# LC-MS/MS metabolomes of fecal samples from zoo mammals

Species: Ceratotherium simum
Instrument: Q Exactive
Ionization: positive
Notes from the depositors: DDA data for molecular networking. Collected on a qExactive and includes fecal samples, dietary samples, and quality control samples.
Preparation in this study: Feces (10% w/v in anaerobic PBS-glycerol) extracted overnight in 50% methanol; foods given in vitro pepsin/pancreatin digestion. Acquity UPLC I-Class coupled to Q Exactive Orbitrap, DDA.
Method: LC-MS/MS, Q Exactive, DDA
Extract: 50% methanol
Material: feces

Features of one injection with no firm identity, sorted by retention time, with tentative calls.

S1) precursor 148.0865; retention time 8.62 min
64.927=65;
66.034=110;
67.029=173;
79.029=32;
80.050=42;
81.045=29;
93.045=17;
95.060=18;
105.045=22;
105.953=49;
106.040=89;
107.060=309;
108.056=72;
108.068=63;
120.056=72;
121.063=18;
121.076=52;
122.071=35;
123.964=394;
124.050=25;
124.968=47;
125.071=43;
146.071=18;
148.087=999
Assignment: Composition C8H10N3+; not identified further.
Peak assignments: m/z 148.087 C8H10N3+ (precursor); m/z 122.071 C6H8N3+ (C2H2 lost); m/z 121.076 C7H9N2+ (HCN lost); m/z 120.056 C6H6N3+ (C2H4 lost); m/z 108.068 C6H8N2+•; m/z 108.056 C5H6N3+ (C3H4 lost); m/z 107.060 C6H7N2+ (C2H3N lost); m/z 106.040 C5H4N3+ (C3H6 lost); m/z 105.045 C6H5N2+ (C2H5N lost); m/z 95.060 C5H7N2+ (C3H3N lost); m/z 93.045 C5H5N2+ (C3H5N lost); m/z 81.045 C4H5N2+ (C4H5N lost); m/z 80.050 C5H6N+ (C3H4N2 lost); m/z 79.029 C4H3N2+ (C4H7N lost); m/z 67.029 C3H3N2+ (C5H7N lost); m/z 66.034 C4H4N+ (C4H6N2 lost)

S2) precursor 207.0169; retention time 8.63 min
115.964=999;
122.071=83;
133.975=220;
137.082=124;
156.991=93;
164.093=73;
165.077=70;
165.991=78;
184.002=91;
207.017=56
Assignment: Reads as inorganic or metal-containing ion. A better scan would help confirm this.

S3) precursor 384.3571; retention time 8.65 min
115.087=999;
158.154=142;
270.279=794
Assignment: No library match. Ranked ion formulas (unconfirmed): C22H46N3O2+, score 0.79. Top candidate: [M+H]+ of C22H45N3O2. If C22H46N3O2+: fragment formulas: 270.279 C17H36NO+, 158.154 C9H20NO+, 115.087 C5H11N2O+.

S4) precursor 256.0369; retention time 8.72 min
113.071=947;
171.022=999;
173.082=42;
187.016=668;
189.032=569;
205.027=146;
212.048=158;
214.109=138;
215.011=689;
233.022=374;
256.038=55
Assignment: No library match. Formula: undetermined. Mass differences fit CO2 to 212.048. Fragments with one fitting formula: 113.071 C5H9N2O+.

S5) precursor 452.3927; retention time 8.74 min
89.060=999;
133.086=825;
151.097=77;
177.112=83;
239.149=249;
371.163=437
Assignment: [M+NH4]+ of C24H50O6; probably CCCCCCCCCCCCCCOCCOCCOCCOCCOCCO or a near isomer. Class: Organooxygen compounds.
Peak assignments: m/z 239.149 C10H23O6+; m/z 151.097 C6H15O4+
Ranked candidates for C24H50O6 [M+NH4]+: CCCCCCCCCCCCCCOCCOCCOCCOCCOCCO: 0.72; other: 0.28

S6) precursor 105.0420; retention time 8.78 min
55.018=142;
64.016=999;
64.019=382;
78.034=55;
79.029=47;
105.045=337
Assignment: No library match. Formula: undetermined.

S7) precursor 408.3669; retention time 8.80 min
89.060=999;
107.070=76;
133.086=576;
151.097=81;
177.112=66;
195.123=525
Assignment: Tentatively 2-[2-[2-(2-tetradecoxyethoxy)ethoxy]ethoxy]ethanol, CCCCCCCCCCCCCCOCCOCCOCCOCCO or a related isomer (C22H46O5, [M+NH4]+). Class: Organooxygen compounds.
Peak assignments: m/z 195.123 C8H19O5+; m/z 151.097 C6H15O4+; m/z 107.070 C4H11O3+
Ranked candidates for C22H46O5 [M+NH4]+: 2-[2-[2-(2-tetradecoxyethoxy)ethoxy]ethoxy]ethanol, CCCCCCCCCCCCCCOCCOCCOCCOCCO: 0.65; other: 0.35

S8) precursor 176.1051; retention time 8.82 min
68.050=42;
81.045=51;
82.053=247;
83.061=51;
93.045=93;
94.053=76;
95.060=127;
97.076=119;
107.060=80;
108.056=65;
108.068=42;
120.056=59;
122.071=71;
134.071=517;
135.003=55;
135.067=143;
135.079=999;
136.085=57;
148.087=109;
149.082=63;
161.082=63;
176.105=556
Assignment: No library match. Formula: undetermined. Fragments with one fitting formula: 161.082 C8H9N4+, 148.087 C8H10N3+, 135.067 C6H7N4+, 134.071 C7H8N3+, 122.071 C6H8N3+, 120.056 C6H6N3+, 108.056 C5H6N3+, 107.060 C6H7N2+, 97.076 C5H9N2+.
